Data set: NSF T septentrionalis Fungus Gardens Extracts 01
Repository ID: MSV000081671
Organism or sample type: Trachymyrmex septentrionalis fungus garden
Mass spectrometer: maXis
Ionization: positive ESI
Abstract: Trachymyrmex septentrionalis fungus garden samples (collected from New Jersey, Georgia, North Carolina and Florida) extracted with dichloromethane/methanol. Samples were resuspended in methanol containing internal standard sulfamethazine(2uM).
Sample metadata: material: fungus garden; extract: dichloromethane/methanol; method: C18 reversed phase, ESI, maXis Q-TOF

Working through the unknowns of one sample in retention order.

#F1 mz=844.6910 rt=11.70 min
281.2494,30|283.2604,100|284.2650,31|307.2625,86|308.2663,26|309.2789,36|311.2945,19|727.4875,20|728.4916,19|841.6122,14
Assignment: Tentative composition C48H94NO10+. A better scan would help confirm this.

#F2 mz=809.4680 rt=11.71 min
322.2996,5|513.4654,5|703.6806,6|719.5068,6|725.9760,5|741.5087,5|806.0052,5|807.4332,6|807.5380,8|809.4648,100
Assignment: Tentative composition C41H70NaO14+. A better scan would help confirm this.

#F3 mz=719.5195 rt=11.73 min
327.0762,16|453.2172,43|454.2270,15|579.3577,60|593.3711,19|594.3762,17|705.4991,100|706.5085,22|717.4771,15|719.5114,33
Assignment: Composition C39H76O9P+; not identified further. A better scan would help confirm this. Much of the strong signal is not assigned to this ion.

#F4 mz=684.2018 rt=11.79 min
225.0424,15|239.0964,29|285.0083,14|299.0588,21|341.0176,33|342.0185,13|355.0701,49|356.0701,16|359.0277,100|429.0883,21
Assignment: Reads as siloxane background ion. (p = 0.95)

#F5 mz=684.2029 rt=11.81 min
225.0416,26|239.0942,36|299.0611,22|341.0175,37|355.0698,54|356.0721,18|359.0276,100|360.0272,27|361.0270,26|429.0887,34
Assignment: Reads as siloxane background ion. (p = 0.95)

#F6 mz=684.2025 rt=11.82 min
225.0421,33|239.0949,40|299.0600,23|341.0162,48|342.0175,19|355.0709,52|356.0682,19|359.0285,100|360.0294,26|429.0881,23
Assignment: Reads as siloxane background ion. (p = 0.95)

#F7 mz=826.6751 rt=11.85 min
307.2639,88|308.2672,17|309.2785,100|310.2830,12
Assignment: Tentative composition C48H92NO9+. Another ion of the same compound would help confirm this. (p = 0.61).
Fragment ions: 307.2639 = C20H35O2+ | 309.2785 = C20H37O2+

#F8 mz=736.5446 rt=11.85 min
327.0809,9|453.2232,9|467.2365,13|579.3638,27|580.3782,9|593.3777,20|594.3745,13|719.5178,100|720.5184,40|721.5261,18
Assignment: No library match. Ranked ion formulas (unconfirmed): C41H74N3O8+ (score 0.38, explains 86%). Losses from the precursor: NH3 to 719.5178.

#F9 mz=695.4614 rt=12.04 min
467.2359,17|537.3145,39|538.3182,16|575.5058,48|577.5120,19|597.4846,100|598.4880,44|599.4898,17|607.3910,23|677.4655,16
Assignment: Ion C37H69NaO8P+, likely [M+Na]+ of C37H69O8P; structure open.

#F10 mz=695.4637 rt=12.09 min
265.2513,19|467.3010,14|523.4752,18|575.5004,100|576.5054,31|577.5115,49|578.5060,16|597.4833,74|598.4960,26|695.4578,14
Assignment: A weak lead: PA 36:5, C39H67O8P, [M+H]+.

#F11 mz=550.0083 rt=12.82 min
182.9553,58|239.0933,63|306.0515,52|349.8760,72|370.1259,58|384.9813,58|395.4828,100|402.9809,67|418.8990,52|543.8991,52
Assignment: Reads as inorganic or metal-containing ion. (p = 0.65)

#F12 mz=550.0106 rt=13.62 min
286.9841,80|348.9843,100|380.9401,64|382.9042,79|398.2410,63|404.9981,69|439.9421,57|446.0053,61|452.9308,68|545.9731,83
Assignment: Reads as inorganic or metal-containing ion. (p = 0.65)
